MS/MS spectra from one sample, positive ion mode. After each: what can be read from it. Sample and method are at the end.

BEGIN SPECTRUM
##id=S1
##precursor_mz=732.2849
* 53.0394, 4
* 91.0546, 4
* 95.0495, 15 "C6H7O+"
* 105.0338, 100 "C7H5O+"
* 137.0594, 3
* 147.0441, 3
* 160.0755, 5 "C10H10NO+"
* 207.0646, 3
* 354.1692, 7 "C21H24NO4+"
* 361.1642, 3
* 498.2474, 4
* 558.2685, 27 "C30H40NO9+"
* 688.2972, 5 "C35H46NO13+ loss of CO2"
* 732.2845, 98 "C36H46NO15+ (precursor)"
END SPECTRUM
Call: Best ion formula, uncertain: C36H46NO15+. Collision energy 27.5.

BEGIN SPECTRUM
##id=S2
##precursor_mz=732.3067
* 105.0337, 33 "C7H5O+"
* 105.0701, 48 "C8H9+"
* 107.0494, 13 "C7H7O+"
* 133.0648, 45 "C9H9O+"
* 161.0595, 97 "C10H9O2+"
* 163.0752, 22 "C10H11O2+"
* 167.0703, 22 "C9H11O3+"
* 193.0858, 100 "C11H13O3+"
* 195.1014, 23 "C11H15O3+"
* 207.0647, 18 "C11H11O4+"
* 213.1120, 20 "C11H17O4+"
* 321.1325, 23 "C17H21O6+"
* 339.1433, 15 "C17H23O7+"
* 732.3099, 64 "C33H50NO17+ (precursor)"
END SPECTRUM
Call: Best ion formula, uncertain: C33H50NO17+. Collision energy 27.5.

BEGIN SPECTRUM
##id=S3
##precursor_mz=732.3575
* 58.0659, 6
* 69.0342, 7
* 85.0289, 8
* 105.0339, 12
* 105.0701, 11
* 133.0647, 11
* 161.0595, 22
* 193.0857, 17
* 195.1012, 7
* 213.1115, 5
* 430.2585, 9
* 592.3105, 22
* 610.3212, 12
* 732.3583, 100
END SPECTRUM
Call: Ranked ion formulas (unconfirmed): C38H54NO13+, score 0.38. Fragments with one fitting formula: 105.0701 C8H9+, 85.0289 C4H5O2+, 69.0342 C4H5O+, 58.0659 C3H8N+. Collision energy 27.5.

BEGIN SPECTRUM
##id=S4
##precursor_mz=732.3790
* 81.0705, 32 "C6H9+"
* 85.0289, 47 "C4H5O2+"
* 93.0703, 28 "C7H9+"
* 95.0859, 35 "C7H11+"
* 105.0186, 23 "C3H5O4+"
* 105.0702, 28 "C8H9+"
* 107.0859, 24 "C8H11+"
* 109.1015, 33 "C8H13+"
* 119.0856, 24 "C9H11+"
* 127.0390, 30 "C6H7O3+"
* 131.0854, 21 "C10H11+"
* 269.2259, 100 "C20H29+"
* 287.2365, 68 "C20H31O+"
* 305.2474, 22 "C20H33O2+"
END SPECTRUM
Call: Ion C35H58NO15+, likely [M+NH4]+ of C35H54O15; structure open. Collision energy 27.5.

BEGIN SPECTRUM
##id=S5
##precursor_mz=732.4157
* 55.0550, 20 "C4H7+"
* 67.0549, 90 "C5H7+"
* 69.0706, 18 "C5H9+"
* 79.0548, 19 "C6H7+"
* 81.0704, 32 "C6H9+"
* 91.0546, 19 "C7H7+"
* 93.0703, 16 "C7H9+"
* 109.1014, 74 "C8H13+"
* 173.1172, 18 "C9H17O3+"
* 229.1431, 72 "C12H21O4+"
* 289.1793, 18 "C18H25O3+"
* 381.2268, 46 "C21H33O6+"
* 517.3149, 23
* 535.3260, 100 "C30H47O8+"
END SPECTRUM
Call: Ion C36H62NO14+, likely [M+NH4]+ of C36H58O14; structure open. Collision energy 27.5.

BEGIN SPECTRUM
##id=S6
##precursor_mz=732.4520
* 67.0550, 84 "C5H7+"
* 79.0548, 76 "C6H7+"
* 81.0341, 91 "C5H5O+"
* 81.0705, 65 "C6H9+"
* 83.0859, 35 "C6H11+"
* 91.0546, 50 "C7H7+"
* 93.0704, 79 "C7H9+"
* 95.0496, 43 "C6H7O+"
* 95.0860, 51 "C7H11+"
* 107.0858, 39 "C8H11+"
* 121.1012, 46 "C9H13+"
* 267.1590, 100 "C15H23O4+"
* 307.2266, 84 "C19H31O3+"
* 499.3409, 52
END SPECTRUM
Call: Best ion formula, uncertain: C37H66NO13+. Collision energy 27.5.

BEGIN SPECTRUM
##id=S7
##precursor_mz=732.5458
* 57.0707, 30 "C4H9+"
* 67.0549, 6 "C5H7+"
* 71.0862, 27 "C5H11+"
* 73.0654, 9 "C4H9O+"
* 81.0706, 5 "C6H9+"
* 85.1017, 16 "C6H13+"
* 87.0445, 11 "C4H7O2+"
* 89.0602, 100 "C4H9O2+"
* 117.0912, 9 "C6H13O2+"
* 133.0859, 48 "C6H13O3+"
* 169.1952, 4 "C12H25+"
* 177.1121, 23 "C8H17O4+"
* 221.1377, 5 "C10H21O5+"
* 257.2473, 7 "C16H33O2+"
END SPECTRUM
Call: Ion C36H78NO13+, likely [M+NH4]+ of C36H74O13; structure open. Class: Organooxygen compounds. Collision energy 27.5.
Chance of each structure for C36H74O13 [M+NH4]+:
CCCCCCCCCCCCOCCOCCOCCOCCOCCOCCOCCOCCOCCOCCOCCOCCO, p=0.46
not listed, p=0.54

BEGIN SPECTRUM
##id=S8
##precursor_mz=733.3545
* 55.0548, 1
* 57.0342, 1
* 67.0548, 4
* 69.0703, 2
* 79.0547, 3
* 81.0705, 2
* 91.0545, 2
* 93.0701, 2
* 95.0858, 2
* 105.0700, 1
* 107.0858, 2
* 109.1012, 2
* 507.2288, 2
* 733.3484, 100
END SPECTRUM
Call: Fragments with one fitting formula: 109.1012 C8H13+, 107.0858 C8H11+, 105.0700 C8H9+, 95.0858 C7H11+, 93.0701 C7H9+, 91.0545 C7H7+, 81.0705 C6H9+, 79.0547 C6H7+, 69.0703 C5H9+, 67.0548 C5H7+, 57.0342 C3H5O+, 55.0548 C4H7+. Collision energy 27.5.

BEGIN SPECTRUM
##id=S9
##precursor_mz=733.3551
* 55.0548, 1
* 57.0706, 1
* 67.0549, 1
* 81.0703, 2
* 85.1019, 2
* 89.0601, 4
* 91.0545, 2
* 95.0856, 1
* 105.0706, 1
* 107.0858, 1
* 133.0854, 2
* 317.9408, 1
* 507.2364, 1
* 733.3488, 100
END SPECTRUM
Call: Fragments with one fitting formula: 107.0858 C8H11+, 105.0706 C8H9+, 95.0856 C7H11+, 91.0545 C7H7+, 89.0601 C4H9O2+, 85.1019 C6H13+, 81.0703 C6H9+, 67.0549 C5H7+, 57.0706 C4H9+, 55.0548 C4H7+. Collision energy 27.5.

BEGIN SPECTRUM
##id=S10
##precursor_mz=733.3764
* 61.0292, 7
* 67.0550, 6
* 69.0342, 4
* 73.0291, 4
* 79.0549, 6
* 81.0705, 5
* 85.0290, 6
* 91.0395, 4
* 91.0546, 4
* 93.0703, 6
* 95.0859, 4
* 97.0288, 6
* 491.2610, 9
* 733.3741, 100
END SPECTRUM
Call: Ranked ion formulas (unconfirmed): C32H62O16P+, score 0.31; C37H58NaO13+, score 0.11. Fragments with one fitting formula: 97.0288 C5H5O2+, 95.0859 C7H11+, 93.0703 C7H9+, 91.0546 C7H7+, 91.0395 C3H7O3+, 85.0290 C4H5O2+, 81.0705 C6H9+, 79.0549 C6H7+, 73.0291 C3H5O2+, 69.0342 C4H5O+, 67.0550 C5H7+, 61.0292 C2H5O2+. Collision energy 27.5.

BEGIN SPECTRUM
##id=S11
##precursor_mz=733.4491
* 55.0551, 2 "C4H7+"
* 67.0549, 4 "C5H7+"
* 69.0706, 2 "C5H9+"
* 79.0548, 4 "C6H7+"
* 81.0341, 2 "C5H5O+"
* 81.0705, 4 "C6H9+"
* 93.0702, 3 "C7H9+"
* 95.0860, 2 "C7H11+"
* 107.0857, 2 "C8H11+"
* 349.1971, 5
* 351.2135, 5 "C18H32NaO5+"
* 405.2246, 4 "C21H34NaO6+"
* 407.2406, 3 "C21H36NaO6+"
* 733.4499, 100 "C39H66NaO11+ (precursor)"
END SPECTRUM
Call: Ion C39H66NaO11+, likely [M+Na]+ of C39H66O11; structure open. Collision energy 27.5.

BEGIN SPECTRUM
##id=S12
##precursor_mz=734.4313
* 55.0550, 25 "C4H7+"
* 67.0549, 100 "C5H7+"
* 79.0548, 28 "C6H7+"
* 81.0705, 61 "C6H9+"
* 109.1014, 71 "C8H13+"
* 227.1273, 24 "C12H19O4+"
* 229.1432, 83 "C12H21O4+"
* 273.1842, 27 "C18H25O2+"
* 291.1949, 62 "C18H27O3+"
* 337.1299, 38 "C17H21O7+"
* 365.2316, 33 "C21H33O5+"
* 368.1486, 63 "C21H22NO5+"
* 519.3306, 67
* 537.3416, 40 "C30H49O8+"
END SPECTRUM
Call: Best ion formula, uncertain: C36H64NO14+. Collision energy 27.5.

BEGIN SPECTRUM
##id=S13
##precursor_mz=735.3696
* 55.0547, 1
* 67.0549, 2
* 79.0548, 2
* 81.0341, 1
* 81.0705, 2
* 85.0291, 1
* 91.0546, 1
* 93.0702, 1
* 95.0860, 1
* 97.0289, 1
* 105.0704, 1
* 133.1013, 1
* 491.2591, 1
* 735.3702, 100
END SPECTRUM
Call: Ranked ion formulas (unconfirmed): C37H55N2O13+, score 0.10. Fragments with one fitting formula: 133.1013 C10H13+, 105.0704 C8H9+, 97.0289 C5H5O2+, 95.0860 C7H11+, 93.0702 C7H9+, 91.0546 C7H7+, 85.0291 C4H5O2+, 81.0705 C6H9+, 81.0341 C5H5O+, 79.0548 C6H7+, 67.0549 C5H7+, 55.0547 C4H7+. Collision energy 27.5.

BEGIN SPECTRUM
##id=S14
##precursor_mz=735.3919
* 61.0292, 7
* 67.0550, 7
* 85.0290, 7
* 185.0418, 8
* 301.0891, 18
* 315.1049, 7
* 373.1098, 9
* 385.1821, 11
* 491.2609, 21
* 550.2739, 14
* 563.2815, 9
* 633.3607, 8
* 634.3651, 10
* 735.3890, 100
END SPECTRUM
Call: Ranked ion formulas (unconfirmed): C37H60NaO13+, score 0.21. Fragments with one fitting formula: 85.0290 C4H5O2+, 67.0550 C5H7+, 61.0292 C2H5O2+. Collision energy 27.5.

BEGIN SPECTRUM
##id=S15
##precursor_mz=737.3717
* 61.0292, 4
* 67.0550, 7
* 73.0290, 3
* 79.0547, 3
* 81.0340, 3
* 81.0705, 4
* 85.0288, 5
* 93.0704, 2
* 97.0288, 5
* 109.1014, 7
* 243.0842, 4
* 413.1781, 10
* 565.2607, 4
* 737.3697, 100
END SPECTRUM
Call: Ranked ion formulas (unconfirmed): C36H58NaO14+, score 0.23; C42H57O9S+, score 0.14. Fragments with one fitting formula: 109.1014 C8H13+, 97.0288 C5H5O2+, 93.0704 C7H9+, 85.0288 C4H5O2+, 81.0705 C6H9+, 81.0340 C5H5O+, 79.0547 C6H7+, 73.0290 C3H5O2+, 67.0550 C5H7+, 61.0292 C2H5O2+. Collision energy 27.5.

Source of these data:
Organism listed for the study: Aconitum carmichaelii
MS platform: Q Exactive
Data set: Reference metabolome of Aconitum carmichaelii, several tissues, redundant spectra removed
